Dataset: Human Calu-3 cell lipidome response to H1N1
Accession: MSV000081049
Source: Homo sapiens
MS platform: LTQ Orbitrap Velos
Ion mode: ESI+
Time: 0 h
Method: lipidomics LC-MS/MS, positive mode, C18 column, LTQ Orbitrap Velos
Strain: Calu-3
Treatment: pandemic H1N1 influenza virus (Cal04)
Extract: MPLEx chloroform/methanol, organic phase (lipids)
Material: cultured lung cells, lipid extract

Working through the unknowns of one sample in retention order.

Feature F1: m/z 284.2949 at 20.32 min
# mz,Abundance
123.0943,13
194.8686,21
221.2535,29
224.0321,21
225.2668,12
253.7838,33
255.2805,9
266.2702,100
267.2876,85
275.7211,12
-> Composition C18H38NO+; not identified further.

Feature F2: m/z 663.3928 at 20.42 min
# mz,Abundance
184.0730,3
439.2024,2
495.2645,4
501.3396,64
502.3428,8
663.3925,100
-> Ion C31H60NaO13+, likely [M+Na]+ of C31H60O13; structure open.
Annotated peaks: 663.3925 = C31H60NaO13+ (precursor) | 501.3396 = C25H50NaO8+
Chance of each structure for C31H60O13 [M+Na]+: 38% CCCCCCCCCCCCCCCCOCC(O)COC1OC(CO)C(O)C(OC2OC(CO)C(O)C(O)C2O)C1O | 8% CCCCCCCCCCCCCCCCOCC(O)COC1OC(CO)C(OC2OC(CO)C(O)C(O)C2O)C(O)C1O | 6% CCCCCCCCCCCCCCCCOC(COC1OC(C(O)CO)C(O)C1O)COC1OC(C(O)CO)C(O)C1O | 48% not listed

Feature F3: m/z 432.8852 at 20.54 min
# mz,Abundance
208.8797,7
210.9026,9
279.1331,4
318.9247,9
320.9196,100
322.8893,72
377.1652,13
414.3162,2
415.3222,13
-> Reads as inorganic or metal-containing ion. A better scan would help confirm this.

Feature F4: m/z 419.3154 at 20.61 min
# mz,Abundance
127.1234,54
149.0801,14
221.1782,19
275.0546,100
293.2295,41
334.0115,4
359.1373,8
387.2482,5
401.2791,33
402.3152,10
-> Ion formula probably C26H43O4+. A better scan would help confirm this. Much of the strong signal is not assigned to this ion.

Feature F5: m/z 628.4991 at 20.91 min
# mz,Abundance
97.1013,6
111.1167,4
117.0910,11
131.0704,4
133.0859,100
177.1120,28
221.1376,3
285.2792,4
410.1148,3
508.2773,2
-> [M+NH4]+ of C32H66O10; a weak lead is CCCCCCCCCCCCCCOCCOCCOCCOCCOCCOCCOCCOCCOCCO or something close to it. Class: Organooxygen compounds.
Annotated peaks: 177.1120 = C8H17O4+ | 133.0859 = C6H13O3+ | 117.0910 = C6H13O2+ | 111.1167 = C8H15+ | 97.1013 = C7H13+
Chance of each structure for C32H66O10 [M+NH4]+: 39% CCCCCCCCCCCCCCOCCOCCOCCOCCOCCOCCOCCOCCOCCO | 61% not listed

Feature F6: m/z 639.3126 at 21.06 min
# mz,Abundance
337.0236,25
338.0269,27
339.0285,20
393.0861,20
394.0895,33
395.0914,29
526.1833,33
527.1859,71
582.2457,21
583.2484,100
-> Neutral losses: C4H8 to 583.2484. Candidate ion formulas, none certain: C31H47N2O12+ 0.10. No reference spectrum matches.

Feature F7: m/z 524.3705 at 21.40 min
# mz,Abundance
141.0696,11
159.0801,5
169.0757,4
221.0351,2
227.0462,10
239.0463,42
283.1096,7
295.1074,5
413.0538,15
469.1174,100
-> Composition C26H55NO7P+; not identified further. Much of the strong signal is not assigned to this ion.

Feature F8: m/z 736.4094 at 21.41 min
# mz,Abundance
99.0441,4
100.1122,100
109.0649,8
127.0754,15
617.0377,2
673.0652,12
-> Small ions: 127.0754 C7H11O2+, 109.0649 C7H9O+, 100.1122 C6H14N+. Candidate ion formulas, none certain: C33H63NNaO15+ 0.23; C35H62NO15+ 0.10. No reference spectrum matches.

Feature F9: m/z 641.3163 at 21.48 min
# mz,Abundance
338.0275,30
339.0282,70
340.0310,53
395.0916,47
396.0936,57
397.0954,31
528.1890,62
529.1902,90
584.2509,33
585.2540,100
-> Neutral losses: C4H8 to 585.2540. No formula scored well. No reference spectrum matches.

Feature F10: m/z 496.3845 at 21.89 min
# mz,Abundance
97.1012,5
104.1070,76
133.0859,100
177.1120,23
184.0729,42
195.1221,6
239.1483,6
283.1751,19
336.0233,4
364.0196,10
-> Small ions: 133.0859 C6H13O3+, 104.1070 C5H14NO+, 97.1012 C7H13+. Commonly read as 133.0859 (polyethylene glycol unit), 104.1070 (choline), though other structures fit. No formula scored well. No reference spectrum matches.

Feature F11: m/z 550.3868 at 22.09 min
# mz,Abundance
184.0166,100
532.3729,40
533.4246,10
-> Tentatively the lipid LPC 20:1 (C28H56NO7P, [M+H]+).
Annotated peaks: 184.0166 = C7H7NO3P+

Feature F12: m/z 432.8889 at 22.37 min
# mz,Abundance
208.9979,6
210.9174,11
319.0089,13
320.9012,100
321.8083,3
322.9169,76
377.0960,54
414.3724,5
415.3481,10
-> Reads as inorganic or metal-containing ion.

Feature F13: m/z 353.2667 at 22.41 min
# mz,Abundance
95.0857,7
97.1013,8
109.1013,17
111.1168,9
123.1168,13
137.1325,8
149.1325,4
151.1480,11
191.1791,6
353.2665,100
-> Small ions: 151.1480 C11H19+, 149.1325 C11H17+, 137.1325 C10H17+, 123.1168 C9H15+, 111.1168 C8H15+, 109.1013 C8H13+, 97.1013 C7H13+, 95.0857 C7H11+. Candidate ion formulas, none certain: C19H38NaO4+ 0.10. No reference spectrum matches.

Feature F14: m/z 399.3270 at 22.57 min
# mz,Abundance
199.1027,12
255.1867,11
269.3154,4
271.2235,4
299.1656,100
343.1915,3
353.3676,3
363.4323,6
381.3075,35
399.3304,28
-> Composition C27H43O2+; not identified further. A better scan would help confirm this. Much of the strong signal is not assigned to this ion.

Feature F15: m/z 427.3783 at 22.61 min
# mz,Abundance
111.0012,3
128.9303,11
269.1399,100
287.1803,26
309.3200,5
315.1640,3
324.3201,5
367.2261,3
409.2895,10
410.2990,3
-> Composition C26H51O4+; not identified further. A better scan would help confirm this. Much of the strong signal is not assigned to this ion.
